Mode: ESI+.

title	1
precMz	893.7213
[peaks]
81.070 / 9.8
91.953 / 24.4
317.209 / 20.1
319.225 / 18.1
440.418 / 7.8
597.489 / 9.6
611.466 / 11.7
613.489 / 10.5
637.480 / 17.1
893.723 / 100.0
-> Composition C55H98NaO7+; not identified further. tR 18.6 min. CE 27.5.
Peak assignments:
  893.723: precursor
  637.480: C39H66NaO5+
  613.489: C39H65O5+
  319.225: C18H32NaO3+
  317.209: C18H30NaO3+
  81.070: C6H9+

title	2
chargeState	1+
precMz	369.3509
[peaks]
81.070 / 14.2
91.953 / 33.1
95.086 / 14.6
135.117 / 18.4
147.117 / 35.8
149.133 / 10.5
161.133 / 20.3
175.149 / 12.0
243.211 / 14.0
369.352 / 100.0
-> Tentative composition C27H45+. Likely class: Steroids and steroid derivatives. tR 18.5 min. CE 27.5.
Candidates, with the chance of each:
  5-beta-cholestan-3-beta,6-beta-diol, CC(C)CCCC(C)C1CCC2C3CC(O)C4CC(O)CCC4(C)C3CCC12C as [M+H-2H2O]+: 0.07
  Cholesterol, CC(C)CCCC(C)C1CCC2C3CC=C4CC(O)CCC4(C)C3CCC12C as [M+H-H2O]+: 0.05
  CC(C)CCCC(C)C1CCC2C3CCC4CC(O)CC(O)C4(C)C3CCC12C as [M+H-2H2O]+: 0.05
  5beta-cholestane-3alpha,7alpha-diol, CC(C)CCCC(C)C1CCC2C3C(O)CC4CC(O)CCC4(C)C3CCC12C as [M+H-2H2O]+: 0.03
  none of these: 0.80
Peak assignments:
  369.352: precursor
  243.211: C18H27+ (C9H18 lost)
  175.149: C13H19+ (C14H26 lost)
  161.133: C12H17+
  149.133: C11H17+
  147.117: C11H15+
  135.117: C10H15+
  95.086: C7H11+
  81.070: C6H9+

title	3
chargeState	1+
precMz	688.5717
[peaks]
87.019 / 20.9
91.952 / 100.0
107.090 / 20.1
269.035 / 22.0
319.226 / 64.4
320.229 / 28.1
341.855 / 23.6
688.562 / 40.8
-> Tentative composition C45H76NaO3+. The selected precursor is its M+1 isotope peak. tR 18.5 min. CE 27.5.

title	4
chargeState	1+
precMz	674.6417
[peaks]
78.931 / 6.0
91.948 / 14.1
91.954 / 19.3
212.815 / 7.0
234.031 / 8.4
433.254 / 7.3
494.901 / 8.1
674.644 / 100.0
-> Tentative composition C42H85NNaO3+. This ion alone may not settle the call. tR 18.5 min. CE 27.5.

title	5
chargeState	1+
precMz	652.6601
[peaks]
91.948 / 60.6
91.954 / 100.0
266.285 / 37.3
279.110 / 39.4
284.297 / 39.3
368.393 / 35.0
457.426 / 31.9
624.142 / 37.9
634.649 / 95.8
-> Tentative composition C42H86NO3+. Some main peaks are unassigned, so the spectrum may be mixed. tR 18.5 min. CE 27.5.

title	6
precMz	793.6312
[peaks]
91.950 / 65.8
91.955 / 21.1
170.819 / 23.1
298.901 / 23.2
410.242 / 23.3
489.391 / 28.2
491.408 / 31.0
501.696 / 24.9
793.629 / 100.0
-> Composition C49H86NaO6+; not identified further. This ion alone may not settle the call. tR 18.5 min. CE 27.5.

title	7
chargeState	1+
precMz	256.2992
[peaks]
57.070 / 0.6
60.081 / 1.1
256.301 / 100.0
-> [M]+ of C17H38N; probably Trimethyltetradecylammonium, CCCCCCCCCCCCCC[N+](C)(C)C or a near isomer. tR 18.4 min. CE 27.5.
Candidates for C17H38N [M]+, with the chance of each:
  Trimethyltetradecylammonium, CCCCCCCCCCCCCC[N+](C)(C)C: 0.47
  none of these: 0.53
Peak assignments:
  256.301: precursor
  60.081: C3H10N+ (C14H28 lost)
  57.070: C4H9+ (C13H29N lost)

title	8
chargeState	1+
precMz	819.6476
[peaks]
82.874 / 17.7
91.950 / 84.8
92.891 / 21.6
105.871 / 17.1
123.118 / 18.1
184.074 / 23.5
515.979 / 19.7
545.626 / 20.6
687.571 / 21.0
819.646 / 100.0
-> Composition C51H88NaO6+; not identified further. This ion alone may not settle the call. tR 18.6 min. CE 27.5.

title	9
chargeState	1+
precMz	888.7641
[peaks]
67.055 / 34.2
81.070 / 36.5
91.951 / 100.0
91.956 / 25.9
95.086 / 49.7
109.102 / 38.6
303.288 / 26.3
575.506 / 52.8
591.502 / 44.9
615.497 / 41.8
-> Composition C55H102NO7+; not identified further. This scan alone may not settle the call. tR 18.4 min. CE 27.5.
Peak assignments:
  615.497: C39H67O5+
  591.502: C37H67O5+
  575.506: C37H67O4+
  303.288: C18H39O3+
  109.102: C8H13+
  95.086: C7H11+
  81.070: C6H9+
  67.055: C5H7+

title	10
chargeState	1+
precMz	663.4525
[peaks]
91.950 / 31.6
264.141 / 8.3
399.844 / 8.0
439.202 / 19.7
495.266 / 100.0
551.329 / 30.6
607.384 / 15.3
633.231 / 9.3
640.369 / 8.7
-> Tentatively Tris(2,4-di-tert-butylphenyl)phosphate, CC(C)(C)c1ccc(OP(=O)(Oc2ccc(C(C)(C)C)cc2C(C)(C)C)Oc2ccc(C(C)(C)C)cc2C(C)(C)C)c(C(C)(C)C)c1 (C42H63O4P, [M+H]+). This scan alone may not settle the call. tR 18.4 min. CE 27.5.
Candidates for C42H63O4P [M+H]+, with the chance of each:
  Tris(2,4-di-tert-butylphenyl)phosphate, CC(C)(C)c1ccc(OP(=O)(Oc2ccc(C(C)(C)C)cc2C(C)(C)C)Oc2ccc(C(C)(C)C)cc2C(C)(C)C)c(C(C)(C)C)c1: 0.64
  tris(3,5-ditert-butylphenyl) phosphate, CC(C)(C)c1cc(OP(=O)(Oc2cc(C(C)(C)C)cc(C(C)(C)C)c2)Oc2cc(C(C)(C)C)cc(C(C)(C)C)c2)cc(C(C)(C)C)c1: 0.06
  none of these: 0.30
Peak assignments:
  551.329: C34H48O4P+ (C8H16 lost)
  495.266: C30H40O4P+ (C12H24 lost)
  439.202: C26H32O4P+

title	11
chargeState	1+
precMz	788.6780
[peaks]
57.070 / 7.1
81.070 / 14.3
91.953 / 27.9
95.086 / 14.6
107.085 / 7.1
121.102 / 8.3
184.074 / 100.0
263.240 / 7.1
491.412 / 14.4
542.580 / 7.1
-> Small ions: 121.102 C9H13+, 95.086 C7H11+, 81.070 C6H9+, 57.070 C4H9+. Formula: undetermined. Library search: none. tR 18.5 min. CE 27.5.

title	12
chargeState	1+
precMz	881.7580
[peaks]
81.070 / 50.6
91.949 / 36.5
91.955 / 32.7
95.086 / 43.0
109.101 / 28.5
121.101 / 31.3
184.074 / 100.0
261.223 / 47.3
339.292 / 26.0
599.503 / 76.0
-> Small ions: 121.101 C9H13+, 109.101 C8H13+, 95.086 C7H11+, 81.070 C6H9+. Formula: undetermined. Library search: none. tR 18.4 min. CE 27.5.

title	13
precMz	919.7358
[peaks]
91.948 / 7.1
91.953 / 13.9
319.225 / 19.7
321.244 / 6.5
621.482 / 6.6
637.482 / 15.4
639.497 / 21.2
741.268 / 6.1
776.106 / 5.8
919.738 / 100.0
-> Tentative composition C57H100NaO7+. tR 18.5 min. CE 27.5.

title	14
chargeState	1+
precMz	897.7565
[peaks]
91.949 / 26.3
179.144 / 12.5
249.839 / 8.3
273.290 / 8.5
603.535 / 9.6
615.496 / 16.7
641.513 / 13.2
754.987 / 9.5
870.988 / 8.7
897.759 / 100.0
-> Composition C55H102NaO7+; not identified further. This scan alone may not settle the call. tR 18.7 min. CE 27.5.

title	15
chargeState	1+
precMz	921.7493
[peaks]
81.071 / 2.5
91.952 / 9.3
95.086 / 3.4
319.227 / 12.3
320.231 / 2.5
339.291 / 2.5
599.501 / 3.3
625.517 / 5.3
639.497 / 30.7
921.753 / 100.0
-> Tentative composition C57H102NaO7+. tR 18.4 min. CE 27.5.
Peak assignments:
  921.753: precursor
  339.291: C21H39O3+
  95.086: C7H11+
  81.071: C6H9+

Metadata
Organism or sample type: Mus musculus
MS platform: Thermo Q Exactive Orbitrap
Material: blood plasma
Medium: high-fat diet
Treatment: vehicle
Sample metadata: sample source: Plasma
Dataset: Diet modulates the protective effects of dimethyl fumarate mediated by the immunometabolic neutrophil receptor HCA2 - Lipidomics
